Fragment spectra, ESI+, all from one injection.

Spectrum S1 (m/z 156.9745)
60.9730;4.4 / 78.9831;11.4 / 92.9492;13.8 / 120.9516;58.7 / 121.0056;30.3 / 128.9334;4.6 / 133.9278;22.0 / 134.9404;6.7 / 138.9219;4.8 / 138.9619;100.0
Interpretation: Reads as inorganic or metal-containing ion. Eluted at 1268 s.

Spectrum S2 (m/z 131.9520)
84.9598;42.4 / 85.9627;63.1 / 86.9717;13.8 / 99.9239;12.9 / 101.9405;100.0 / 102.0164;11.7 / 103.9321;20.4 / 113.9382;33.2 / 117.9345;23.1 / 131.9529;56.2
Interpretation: Reads as inorganic or metal-containing ion. Eluted at 1286 s.

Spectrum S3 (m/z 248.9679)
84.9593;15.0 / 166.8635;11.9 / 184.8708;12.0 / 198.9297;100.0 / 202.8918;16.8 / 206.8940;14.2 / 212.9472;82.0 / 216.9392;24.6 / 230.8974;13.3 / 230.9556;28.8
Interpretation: Reads as inorganic or metal-containing ion. Eluted at 1273 s.

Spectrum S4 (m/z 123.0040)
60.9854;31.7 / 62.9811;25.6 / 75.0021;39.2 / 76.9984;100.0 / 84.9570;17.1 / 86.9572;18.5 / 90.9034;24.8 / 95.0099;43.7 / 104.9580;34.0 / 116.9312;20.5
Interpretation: Mass differences fit CO to 95.0099, CH2O2 to 76.9984. Formula: undetermined. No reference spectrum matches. Eluted at 1282 s.

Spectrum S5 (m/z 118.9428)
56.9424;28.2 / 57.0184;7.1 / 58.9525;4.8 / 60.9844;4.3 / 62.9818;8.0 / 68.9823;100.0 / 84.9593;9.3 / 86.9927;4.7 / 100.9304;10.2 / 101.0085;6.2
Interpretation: Reads as inorganic or metal-containing ion. Eluted at 1285 s.

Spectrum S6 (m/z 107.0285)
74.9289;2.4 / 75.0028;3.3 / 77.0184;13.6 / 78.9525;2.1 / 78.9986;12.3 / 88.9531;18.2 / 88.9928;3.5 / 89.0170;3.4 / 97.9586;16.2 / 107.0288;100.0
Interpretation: Mass differences fit H2O to 89.0170, CH2O to 77.0184, CH4O to 75.0028. Formula: undetermined. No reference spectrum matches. Eluted at 1271 s.

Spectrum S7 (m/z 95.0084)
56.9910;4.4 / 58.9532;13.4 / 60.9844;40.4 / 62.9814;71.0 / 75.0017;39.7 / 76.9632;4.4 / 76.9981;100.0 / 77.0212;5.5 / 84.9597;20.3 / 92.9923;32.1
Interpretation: Mass differences fit H2O to 76.9981, HF to 75.0017, CH4O to 62.9814. Formula: undetermined. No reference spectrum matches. Eluted at 1274 s.

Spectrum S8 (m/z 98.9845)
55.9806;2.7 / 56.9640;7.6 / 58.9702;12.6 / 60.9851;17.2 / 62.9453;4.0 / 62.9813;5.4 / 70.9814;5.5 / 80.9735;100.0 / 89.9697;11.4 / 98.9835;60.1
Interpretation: Reads as inorganic or metal-containing ion. Eluted at 1276 s.

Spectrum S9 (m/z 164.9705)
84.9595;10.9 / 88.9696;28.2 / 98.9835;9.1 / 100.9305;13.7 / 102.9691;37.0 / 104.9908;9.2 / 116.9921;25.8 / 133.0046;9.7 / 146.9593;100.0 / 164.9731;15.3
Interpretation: Reads as inorganic or metal-containing ion. Eluted at 1267 s.

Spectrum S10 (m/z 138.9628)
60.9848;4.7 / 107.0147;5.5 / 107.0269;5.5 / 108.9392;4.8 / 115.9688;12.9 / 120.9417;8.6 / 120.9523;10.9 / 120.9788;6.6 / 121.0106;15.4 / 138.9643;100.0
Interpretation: Reads as inorganic or metal-containing ion. Eluted at 1281 s.

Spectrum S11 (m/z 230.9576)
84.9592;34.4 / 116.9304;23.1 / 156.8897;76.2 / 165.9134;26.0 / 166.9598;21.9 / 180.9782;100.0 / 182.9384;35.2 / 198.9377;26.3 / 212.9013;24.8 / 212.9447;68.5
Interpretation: Reads as inorganic or metal-containing ion. Eluted at 1270 s.

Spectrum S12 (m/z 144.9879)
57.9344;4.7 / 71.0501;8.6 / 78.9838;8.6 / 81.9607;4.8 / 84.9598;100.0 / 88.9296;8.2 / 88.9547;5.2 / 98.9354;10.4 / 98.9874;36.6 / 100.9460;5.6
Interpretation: Reads as inorganic or metal-containing ion. Eluted at 1279 s.

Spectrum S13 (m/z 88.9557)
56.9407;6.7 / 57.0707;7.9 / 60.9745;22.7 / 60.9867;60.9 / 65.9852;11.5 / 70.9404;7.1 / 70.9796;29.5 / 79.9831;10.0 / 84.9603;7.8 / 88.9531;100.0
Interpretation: Reads as inorganic or metal-containing ion. Eluted at 1281 s.

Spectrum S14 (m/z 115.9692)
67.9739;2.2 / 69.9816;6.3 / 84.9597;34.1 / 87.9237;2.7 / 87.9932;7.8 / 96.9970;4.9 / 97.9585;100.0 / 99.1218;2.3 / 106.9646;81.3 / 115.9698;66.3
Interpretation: Reads as inorganic or metal-containing ion. Eluted at 1266 s.

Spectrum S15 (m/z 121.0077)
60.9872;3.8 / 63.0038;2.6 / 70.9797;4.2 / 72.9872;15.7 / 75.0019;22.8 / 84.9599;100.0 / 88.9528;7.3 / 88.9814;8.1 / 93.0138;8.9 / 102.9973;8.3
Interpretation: Reads as inorganic or metal-containing ion. Eluted at 1284 s.

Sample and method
Species: Mus musculus
Instrument: 6545 Q-TOF LC/MS
Preparation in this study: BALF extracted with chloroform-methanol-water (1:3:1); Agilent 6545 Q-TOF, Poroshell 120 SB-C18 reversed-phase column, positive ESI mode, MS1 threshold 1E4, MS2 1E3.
Study design: Bronchoalveolar lavage fluid from mice with or without induced acute respiratory distress syndrome (ARDS) was profiled by untargeted LC-MS/MS. ARDS mice received sham, LPS, or engineered extracellular vesicles (IL4 or IL10) treatments, compared with healthy controls.
Treatment: ARDS, engineered EVs (IL4)
Latitude and longitude as deposited: 40.00 N, 83.02 W
Material: bronchoalveolar lavage fluid
Health: ARDS
Extract: chloroform-methanol-water (1:3:1)
Study: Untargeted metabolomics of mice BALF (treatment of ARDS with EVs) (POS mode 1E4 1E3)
